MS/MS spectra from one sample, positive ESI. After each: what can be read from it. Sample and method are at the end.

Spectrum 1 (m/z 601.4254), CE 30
very strong, 50-100%: [119.0856 [C9H11+] 133.1012 [C10H13+] 145.1012 [C11H13+] 568.4275]
strong, 20-50%: [81.0699 [C6H9+] 93.0698 [C7H9+] 121.1012 [C9H13+] 159.1169 [C12H15+] 167.1068 [C10H15O2+] 476.3654 [C33H48O2+•]]
Call: Composition C40H57O4+; not identified further. Likely class: Prenol lipids. Confidence 1.00. Eluted at 4.8 min.

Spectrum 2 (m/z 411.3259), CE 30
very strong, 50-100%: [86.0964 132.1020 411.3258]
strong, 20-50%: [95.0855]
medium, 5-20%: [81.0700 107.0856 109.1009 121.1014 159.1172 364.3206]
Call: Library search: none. No confident formula. Small ions: 159.1172 C12H15+, 132.1020 C6H14NO2+, 121.1014 C9H13+, 109.1009 C8H13+, 107.0856 C8H11+, 95.0855 C7H11+, 86.0964 C5H12N+, 81.0700 C6H9+. Eluted at 4.8 min.

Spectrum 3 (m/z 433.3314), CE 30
very strong, 50-100%: [121.1012 [C9H13+] 259.2058 [C18H27O+] 415.3225 433.3313 [precursor]]
strong, 20-50%: [69.0699 [C5H9+] 81.0699 [C6H9+] 93.0699 [C7H9+] 135.1169 [C10H15+] 149.1324 [C11H17+] 277.2164 [C18H29O2+]]
Call: Composition C27H45O4+; not identified further. Confidence 0.95. Eluted at 4.9 min.

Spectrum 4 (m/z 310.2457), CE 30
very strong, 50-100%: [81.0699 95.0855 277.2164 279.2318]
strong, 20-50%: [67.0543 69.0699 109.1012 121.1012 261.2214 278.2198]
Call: A weak lead: FA 18:3;O methyl ester, C19H32O3, [M+H]+. What was isolated is the M+1 isotope of that ion. Confidence 0.59. Eluted at 4.9 min.

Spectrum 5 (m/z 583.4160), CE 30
very strong, 50-100%: [119.0856 [C9H11+] 121.1013 [C9H13+] 133.1013 [C10H13+] 145.1013 [C11H13+] 256.2637 583.4155 [precursor]]
strong, 20-50%: [81.0700 [C6H9+] 93.0699 [C7H9+] 95.0856 [C7H11+] 159.1169 [C12H15+]]
Call: Best ion formula, uncertain: C40H55O3+. This ion alone may not settle the call. Confidence 0.79. Eluted at 4.9 min.

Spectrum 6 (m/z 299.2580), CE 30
very strong, 50-100%: [57.0699 [C4H9+] 60.0444 62.0601 71.0856 [C5H11+] 81.0699 [C6H9+] 141.1277 [C9H17O+]]
strong, 20-50%: [83.0857 [C6H11+] 95.0856 [C7H11+] 97.1012 [C7H13+] 282.2793]
Call: Composition C18H35O3+; not identified further. Likely class: Fatty Acyls. Confidence 1.00. Eluted at 4.9 min.
Candidates for C18H34O3 [M+H]+, with the chance of each: 10-Oxooctadecanoic acid, CCCCCCCCC(=O)CCCCCCCCC(=O)O, p=0.12; FA 18:1+1O, CCCCCCCCC1OC1CCCCCCCC(=O)O, p=0.07; not listed, p=0.81

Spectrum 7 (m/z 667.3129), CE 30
very strong, 50-100%: [667.3126 [precursor]]
strong, 20-50%: [607.2919 [C36H39N4O5+ loss of C2H4O2]]
medium, 5-20%: [608.2952]
weak, 0-5%: [459.2175 460.2252 461.2337 533.2561 575.2670 593.2753 [C35H37N4O5+ loss of C3H6O2] 635.2859 [C37H39N4O6+ loss of CH4O]]
Call: C38H43N4O7+; most likely C38H42N4O7 as [M+H]+. No structure assigned. Likely class: Tetrapyrroles and derivatives. Confidence 0.72. Eluted at 4.9 min.

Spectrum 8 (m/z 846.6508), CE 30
very strong, 50-100%: [115.1119 [C7H15O+] 173.1538 [C10H21O2+]]
strong, 20-50%: [117.0912 [C6H13O2+]]
medium, 5-20%: [101.0960 [C6H13O+] 174.1571 175.1336 [C9H19O3+] 231.1957 [C13H27O3+]]
weak, 0-5%: [97.1015 115.0755 [C6H11O2+] 233.1739 [C12H25O4+]]
Call: C43H92NO14+; most likely C43H88O14 as [M+NH4]+. No structure assigned. Likely class: Organooxygen compounds. Confidence 0.83. Eluted at 4.9 min.
Candidates for C43H88O14 [M+NH4]+, with the chance of each: CCCCOCC(C)OCC(C)OCC(C)OCC(C)OCC(C)OCC(C)OCC(C)OCC(C)OCC(C)OCC(C)OCC(C)OCC(C)OCC(C)O (in silico), p=0.17; CCCCOC(C)COC(C)COC(C)COC(C)COC(C)COC(C)COC(C)COC(C)COC(C)COC(C)COC(C)COC(C)COC(C)CO, p=0.09; not listed, p=0.74

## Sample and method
Sample origin: Medicago sativa (alfalfa silage)
Acquired on: Thermo Orbitrap Exploris 120
Study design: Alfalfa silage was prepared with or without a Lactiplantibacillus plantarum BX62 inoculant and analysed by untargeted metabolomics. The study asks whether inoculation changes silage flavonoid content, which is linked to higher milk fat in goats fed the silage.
This injection: material: alfalfa silage; treatment: no inoculation (water spray control); method: positive mode; factor: No inoculation; sample source: CK Silage
Dataset: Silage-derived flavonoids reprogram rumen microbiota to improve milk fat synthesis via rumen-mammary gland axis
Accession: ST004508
